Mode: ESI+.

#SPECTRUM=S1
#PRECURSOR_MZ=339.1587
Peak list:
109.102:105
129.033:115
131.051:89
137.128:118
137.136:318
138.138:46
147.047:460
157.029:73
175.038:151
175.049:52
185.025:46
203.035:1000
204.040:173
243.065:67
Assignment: Likely formula C21H22O4 ([M+H]+, ion C21H23O4+). Retention time: 81 s. CE 20.

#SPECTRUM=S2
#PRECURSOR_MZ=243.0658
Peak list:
101.043:208
129.038:122
131.046:144
145.033:155
146.032:175
147.030:135
147.045:1000 <C9H7O2+ (loss of C5H4O2)>
147.058:137
173.034:175
174.036:234
175.043:327
185.020:224
202.028:201
203.036:927 <C11H7O4+ (loss of C3H4)>
Assignment: Best ion formula, uncertain: C14H11O4+. Retention time: 81 s. CE 20.
Candidates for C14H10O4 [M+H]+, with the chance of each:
4-prop-2-enoxyfuro[3,2-g]chromen-7-one, C=CCOc1c2ccoc2cc2oc(=O)ccc12, p=0.11
8-Allyloxypsoralen, C=CCOc1c2occc2cc2ccc(=O)oc12, p=0.09
5-Allyloxypsoralen, C=CCOc1cc(=O)oc2cc3occc3cc12, p=0.06
something else, p=0.74

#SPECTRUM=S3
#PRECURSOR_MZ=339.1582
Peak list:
131.048:111
137.135:522
147.045:276 <C9H7O2+>
148.048:70
149.132:97 <C11H17+>
156.998:100
157.030:105
175.042:138
185.022:58
199.042:48 <C12H7O3+>
201.010:59
203.036:1000 <C11H7O4+>
204.037:205
271.089:53
Assignment: [M+H]+ of C21H22O4; a weak lead is Bergamottin, CC(C)=CCCC(C)=CCOc1c2ccoc2cc2oc(=O)ccc12 or something close to it. This scan alone may not settle the call. Retention time: 83 s. CE 20.
Candidates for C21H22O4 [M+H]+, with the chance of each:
Bergamottin, CC(C)=CCCC(C)=CCOc1c2ccoc2cc2oc(=O)ccc12, p=0.21
C=CC(C)(CCC=C(C)C)Oc1c2ccoc2cc2oc(=O)ccc12, p=0.12
8-geranyloxypsoralen, CC(C)=CCCC(C)=CCOc1c2occc2cc2ccc(=O)oc12, p=0.09
4-(2,7-dimethylocta-2,6-dienoxy)furo[3,2-g]chromen-7-one, CC(C)=CCCC=C(C)COc1c2ccoc2cc2oc(=O)ccc12, p=0.08
CC(C)=CCCC(C)=CCOc1cc(=O)oc2cc3occc3cc12, p=0.04
something else, p=0.46

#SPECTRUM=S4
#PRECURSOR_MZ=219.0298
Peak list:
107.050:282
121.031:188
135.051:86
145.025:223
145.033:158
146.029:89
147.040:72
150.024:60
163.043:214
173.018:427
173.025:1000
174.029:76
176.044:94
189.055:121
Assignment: Best ion formula, uncertain: C11H7O5+. This scan alone may not settle the call. Much of the strong signal is not assigned to this ion. Retention time: 70 s. CE 20.

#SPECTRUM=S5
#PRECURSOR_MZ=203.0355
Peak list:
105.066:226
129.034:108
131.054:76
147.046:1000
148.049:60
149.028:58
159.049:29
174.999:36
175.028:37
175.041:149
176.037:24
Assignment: Mass differences fit CO to 175.041. Retention time: 76 s. CE 20.

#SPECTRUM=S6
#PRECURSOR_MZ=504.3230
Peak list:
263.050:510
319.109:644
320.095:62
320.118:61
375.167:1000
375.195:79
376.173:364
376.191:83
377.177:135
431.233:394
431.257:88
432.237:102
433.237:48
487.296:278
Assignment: Best ion formula, uncertain: C29H47NO4P+. Retention time: 108 s. CE 20.

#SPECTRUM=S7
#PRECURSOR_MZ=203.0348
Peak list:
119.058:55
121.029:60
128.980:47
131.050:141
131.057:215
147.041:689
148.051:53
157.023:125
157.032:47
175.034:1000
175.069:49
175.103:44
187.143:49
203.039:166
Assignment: Ion formula C11H7O4+; adduct and structure open. This scan alone may not settle the call. Much of the strong signal is not assigned to this ion. Retention time: 85 s. CE 20.

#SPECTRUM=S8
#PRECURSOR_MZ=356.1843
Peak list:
135.121:182
137.134:685 <C10H17+>
147.042:600
148.057:290
175.037:199
185.027:131
200.048:131
203.035:1000 <C11H7O4+>
206.059:136
210.065:176
218.018:170
219.032:256
241.086:136 <C15H13O3+>
268.109:273
Assignment: Likely formula C21H22O4 ([M+NH4]+, ion C21H26NO4+). Class: Coumarins and derivatives. Retention time: 84 s. CE 20.
Candidates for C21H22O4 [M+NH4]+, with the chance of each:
Bergamottin, CC(C)=CCCC(C)=CCOc1c2ccoc2cc2oc(=O)ccc12, p=0.33
8-geranyloxypsoralen, CC(C)=CCCC(C)=CCOc1c2occc2cc2ccc(=O)oc12, p=0.10
something else, p=0.57

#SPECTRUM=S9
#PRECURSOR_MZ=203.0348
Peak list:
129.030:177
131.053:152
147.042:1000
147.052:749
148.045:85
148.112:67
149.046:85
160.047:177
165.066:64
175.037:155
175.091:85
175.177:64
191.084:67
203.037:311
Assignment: Ion formula C11H7O4+; adduct and structure open. May be an in-source fragment. Much of the strong signal is not assigned to this ion. Retention time: 85 s. CE 20.

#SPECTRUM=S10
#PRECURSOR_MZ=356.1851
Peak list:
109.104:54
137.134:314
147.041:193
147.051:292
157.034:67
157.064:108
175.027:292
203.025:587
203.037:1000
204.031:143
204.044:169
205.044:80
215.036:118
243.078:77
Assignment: Ion formula C21H26NO4+; adduct and structure open. Much of the strong signal is not assigned to this ion. Retention time: 82 s. CE 20.

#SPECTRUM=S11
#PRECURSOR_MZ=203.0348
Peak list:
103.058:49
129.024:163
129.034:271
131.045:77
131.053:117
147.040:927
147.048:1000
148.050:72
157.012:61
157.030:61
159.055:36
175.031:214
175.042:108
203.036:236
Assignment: Ion formula C11H7O4+; adduct and structure open. This scan alone may not settle the call. Much of the strong signal is not assigned to this ion. Retention time: 83 s. CE 20.

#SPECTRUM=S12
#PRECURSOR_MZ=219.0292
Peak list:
105.071:53
121.027:58
133.066:30
135.045:40
145.028:303 <C9H5O2+ (loss of C2H2O3)>
145.039:48
163.035:91
163.049:38
164.045:90
173.014:389
173.024:1000
174.029:56
204.051:54
219.032:258 <precursor>
Assignment: Best ion formula, uncertain: C11H7O5+. This scan alone may not settle the call. Retention time: 70 s. CE 20.

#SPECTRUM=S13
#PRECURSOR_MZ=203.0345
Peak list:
101.041:39
103.055:34
119.056:35
129.036:78
130.031:23
131.050:112 <C9H7O+ (loss of C2O3)>
147.045:1000 <C9H7O2+ (loss of C2O2)>
148.048:108
148.058:36
149.022:25
157.025:40
175.041:135 <C10H7O3+ (loss of CO)>
203.033:239 <precursor>
Assignment: Likely formula C11H6O4 ([M+H]+, ion C11H7O4+). This scan alone may not settle the call. Retention time: 78 s. CE 20.
Candidates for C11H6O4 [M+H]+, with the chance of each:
Xanthotoxol, O=c1ccc2cc3ccoc3c(O)c2o1, p=0.32
pyrano[3,2-h][1,4]benzodioxin-9-one, O=c1ccc2ccc3c(c2o1)OC=CO3, p=0.09
Heratomol, O=c1ccc2cc(O)c3occc3c2o1, p=0.07
Isobergaptol, O=c1ccc2c(O)cc3occc3c2o1, p=0.05
Bergaptol, O=c1ccc2c(O)c3ccoc3cc2o1, p=0.04
something else, p=0.43

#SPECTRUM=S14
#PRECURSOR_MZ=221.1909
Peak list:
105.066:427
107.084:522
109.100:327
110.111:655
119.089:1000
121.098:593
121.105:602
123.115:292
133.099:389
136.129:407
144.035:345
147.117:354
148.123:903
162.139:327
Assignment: Best ion formula, uncertain: C15H25O+. Another ion of the same compound would help confirm this. Much of the strong signal is not assigned to this ion. Retention time: 112 s. CE 20.

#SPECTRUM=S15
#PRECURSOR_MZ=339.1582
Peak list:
109.104:141
129.033:70 <C9H5O+>
131.050:153 <C9H7O+>
137.134:359 <C10H17+>
138.140:70
147.047:750
148.047:83
157.029:97
174.031:43
175.043:77
185.024:35
203.036:1000 <C11H7O4+>
204.041:55
273.104:36
Assignment: [M+H]+ of C21H22O4; a weak lead is 8-geranyloxypsoralen, CC(C)=CCCC(C)=CCOc1c2occc2cc2ccc(=O)oc12 or something close to it. Class: Coumarins and derivatives. Retention time: 79 s. CE 20.
Candidates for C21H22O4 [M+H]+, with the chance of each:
8-geranyloxypsoralen, CC(C)=CCCC(C)=CCOc1c2occc2cc2ccc(=O)oc12, p=0.25
CC1=C(COc2c3occc3cc3ccc(=O)oc23)CC(C)(C)CC1, p=0.08
something else, p=0.67

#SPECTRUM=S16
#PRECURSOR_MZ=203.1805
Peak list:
105.047:65
105.070:801 <C8H9+ (loss of C7H14)>
105.077:597
106.070:63
109.103:101
117.071:106 <C9H9+ (loss of C6H14)>
118.075:103
119.087:1000 <C9H11+ (loss of C6H12)>
131.088:63
145.104:443
147.118:176 <C11H15+ (loss of C4H8)>
147.127:183
161.128:205
178.086:82
Assignment: Best ion formula, uncertain: C15H23+. This scan alone may not settle the call. Retention time: 112 s. CE 20.

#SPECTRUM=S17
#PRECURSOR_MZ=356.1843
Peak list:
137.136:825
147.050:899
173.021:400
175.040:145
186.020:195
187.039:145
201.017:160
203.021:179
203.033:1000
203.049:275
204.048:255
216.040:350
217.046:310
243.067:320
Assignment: Ion formula C21H26NO4+; adduct and structure open. Much of the strong signal is not assigned to this ion. Retention time: 84 s. CE 20.

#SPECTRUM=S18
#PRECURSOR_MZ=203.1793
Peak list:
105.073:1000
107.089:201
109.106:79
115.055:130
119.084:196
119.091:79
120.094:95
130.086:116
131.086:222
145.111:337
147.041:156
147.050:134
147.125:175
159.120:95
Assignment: Best ion formula, uncertain: C15H23+. This scan alone may not settle the call. Much of the strong signal is not assigned to this ion. Retention time: 112 s. CE 20.

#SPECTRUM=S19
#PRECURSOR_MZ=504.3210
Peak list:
263.047:444 <C13H12O4P+>
264.048:86
319.113:396 <C17H20O4P+>
320.112:33
375.134:50
375.171:1000 <C21H28O4P+>
376.171:181 <C20H27NO4P+>
431.230:240
431.259:48
432.241:97
432.405:39
433.256:20
487.294:145
488.318:25
Assignment: Best ion formula, uncertain: C29H47NO4P+. Retention time: 109 s. CE 20.
Candidates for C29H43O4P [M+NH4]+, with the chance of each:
CC(C)(C)c1cc2c(c(C(C)(C)C)c1)OP(=O)(O)Oc1c(cc(C(C)(C)C)cc1C(C)(C)C)C2, p=0.49
something else, p=0.51

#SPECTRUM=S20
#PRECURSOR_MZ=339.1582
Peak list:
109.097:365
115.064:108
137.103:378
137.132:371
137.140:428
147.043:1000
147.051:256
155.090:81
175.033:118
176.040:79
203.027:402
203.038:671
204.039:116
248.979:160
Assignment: [M+H]+ of C21H22O4; a weak lead is Bergamottin, CC(C)=CCCC(C)=CCOc1c2ccoc2cc2oc(=O)ccc12 or something close to it. Much of the strong signal is not assigned to this ion. Retention time: 84 s. CE 20.

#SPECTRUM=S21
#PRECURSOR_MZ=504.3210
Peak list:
263.049:769
264.846:54
319.112:756 <C17H20O4P+>
320.116:111
375.173:1000 <C21H28O4P+>
376.160:162
376.171:90 <C20H27NO4P+>
376.194:47
382.964:102
431.227:364
432.239:74
433.236:58
487.291:251
488.278:91
Assignment: Best ion formula, uncertain: C29H47NO4P+. Retention time: 109 s. CE 20.
Candidates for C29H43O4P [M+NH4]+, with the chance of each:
CC(C)(C)c1cc2c(c(C(C)(C)C)c1)OP(=O)(O)Oc1c(cc(C(C)(C)C)cc1C(C)(C)C)C2, p=0.49
something else, p=0.51

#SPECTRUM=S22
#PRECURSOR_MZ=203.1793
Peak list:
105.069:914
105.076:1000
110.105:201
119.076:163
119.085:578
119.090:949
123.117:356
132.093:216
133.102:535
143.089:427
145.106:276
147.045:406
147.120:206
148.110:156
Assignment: Best ion formula, uncertain: C15H23+. Much of the strong signal is not assigned to this ion. Retention time: 112 s. CE 20.

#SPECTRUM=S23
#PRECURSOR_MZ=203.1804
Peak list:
105.046:136
105.072:1000 <C8H9+ (loss of C7H14)>
117.076:523
119.085:247 <C9H11+ (loss of C6H12)>
119.092:208
120.091:87
123.117:368 <C9H15+ (loss of C6H8)>
130.082:77
131.086:130 <C10H11+ (loss of C5H12)>
133.096:289
145.096:193
146.103:77
147.111:75
147.122:127
Assignment: Best ion formula, uncertain: C15H23+. This scan alone may not settle the call. Retention time: 113 s. CE 20.

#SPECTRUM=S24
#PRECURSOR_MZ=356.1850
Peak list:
129.036:29
131.050:44 <C9H7O+>
137.135:295
138.126:39
147.046:269 <C9H7O2+>
159.046:31
173.025:42
175.043:115
185.028:38
201.016:33
202.025:28
203.035:1000 <C11H7O4+>
204.040:134
219.038:26
Assignment: Tentatively 8-geranyloxypsoralen, CC(C)=CCCC(C)=CCOc1c2occc2cc2ccc(=O)oc12 (C21H22O4, [M+NH4]+). Retention time: 81 s. CE 20.
Candidates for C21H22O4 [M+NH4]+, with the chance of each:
8-geranyloxypsoralen, CC(C)=CCCC(C)=CCOc1c2occc2cc2ccc(=O)oc12, p=0.58
Bergamottin, CC(C)=CCCC(C)=CCOc1c2ccoc2cc2oc(=O)ccc12, p=0.11
CC=C(C)CCC=C(C)COc1cc2cc3ccoc3cc2oc1=O, p=0.03
something else, p=0.28

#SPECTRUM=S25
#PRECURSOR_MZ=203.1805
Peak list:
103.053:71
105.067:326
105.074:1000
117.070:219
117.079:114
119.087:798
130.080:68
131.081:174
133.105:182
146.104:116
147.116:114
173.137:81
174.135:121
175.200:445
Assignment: Best ion formula, uncertain: C15H23+. This scan alone may not settle the call. Much of the strong signal is not assigned to this ion. Retention time: 112 s. CE 20.

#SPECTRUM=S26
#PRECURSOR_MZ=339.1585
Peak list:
103.054:37
131.043:35
131.048:97
137.136:375
145.029:47 <C9H5O2+>
147.045:383 <C9H7O2+>
148.050:37
157.029:77
175.038:42 <C10H7O3+>
185.021:39
203.035:1000 <C11H7O4+>
204.035:229
243.065:47 <C14H11O4+ (loss of C7H12)>
244.075:35
Assignment: [M+H]+ of C21H22O4; a weak lead is Bergamottin, CC(C)=CCCC(C)=CCOc1c2ccoc2cc2oc(=O)ccc12 or something close to it. This scan alone may not settle the call. Retention time: 83 s. CE 20.
Candidates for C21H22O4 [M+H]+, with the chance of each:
Bergamottin, CC(C)=CCCC(C)=CCOc1c2ccoc2cc2oc(=O)ccc12, p=0.21
C=CC(C)(CCC=C(C)C)Oc1c2ccoc2cc2oc(=O)ccc12, p=0.12
8-geranyloxypsoralen, CC(C)=CCCC(C)=CCOc1c2occc2cc2ccc(=O)oc12, p=0.09
4-(2,7-dimethylocta-2,6-dienoxy)furo[3,2-g]chromen-7-one, CC(C)=CCCC=C(C)COc1c2ccoc2cc2oc(=O)ccc12, p=0.08
CC(C)=CCCC(C)=CCOc1cc(=O)oc2cc3occc3cc12, p=0.04
something else, p=0.46

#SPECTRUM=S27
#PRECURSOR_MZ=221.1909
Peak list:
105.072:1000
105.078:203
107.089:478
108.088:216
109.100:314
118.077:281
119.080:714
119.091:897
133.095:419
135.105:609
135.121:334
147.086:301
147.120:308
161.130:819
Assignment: Best ion formula, uncertain: C15H25O+. Another ion of the same compound would help confirm this. Much of the strong signal is not assigned to this ion. Retention time: 113 s. CE 20.

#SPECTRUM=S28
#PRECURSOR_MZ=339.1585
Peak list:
109.100:37
109.108:39
131.052:82
137.135:546 <C10H17+>
138.123:55
147.046:637 <C9H7O2+>
148.053:98
157.028:82
175.039:135 <C10H7O3+>
202.028:52
203.012:50
203.034:1000 <C11H7O4+>
203.099:59
204.035:64
Assignment: [M+H]+ of C21H22O4; a weak lead is 8-geranyloxypsoralen, CC(C)=CCCC(C)=CCOc1c2occc2cc2ccc(=O)oc12 or something close to it. Retention time: 82 s. CE 20.
Candidates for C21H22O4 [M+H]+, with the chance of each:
8-geranyloxypsoralen, CC(C)=CCCC(C)=CCOc1c2occc2cc2ccc(=O)oc12, p=0.25
CC1=C(COc2c3occc3cc3ccc(=O)oc23)CC(C)(C)CC1, p=0.08
something else, p=0.67

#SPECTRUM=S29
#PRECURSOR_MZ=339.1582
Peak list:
109.103:108 <C8H13+>
129.036:73
131.049:77 <C9H7O+>
137.134:411 <C10H17+>
138.137:83
147.045:488 <C9H7O2+>
157.026:167
157.041:57
159.051:34
175.040:99 <C10H7O3+>
203.034:1000 <C11H7O4+>
203.087:48 <C16H11+>
204.042:138
243.057:69
Assignment: [M+H]+ of C21H22O4; a weak lead is 8-geranyloxypsoralen, CC(C)=CCCC(C)=CCOc1c2occc2cc2ccc(=O)oc12 or something close to it. Class: Coumarins and derivatives. Retention time: 78 s. CE 20.
Candidates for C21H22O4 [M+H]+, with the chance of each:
8-geranyloxypsoralen, CC(C)=CCCC(C)=CCOc1c2occc2cc2ccc(=O)oc12, p=0.25
CC1=C(COc2c3occc3cc3ccc(=O)oc23)CC(C)(C)CC1, p=0.08
something else, p=0.67

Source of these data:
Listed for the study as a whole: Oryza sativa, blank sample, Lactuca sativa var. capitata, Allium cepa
Mass spectrometer: Waters Xevo G2 Q-Tof
Run details: tissue: flower bud, flower; organism: Glehnia littoralis
Dataset: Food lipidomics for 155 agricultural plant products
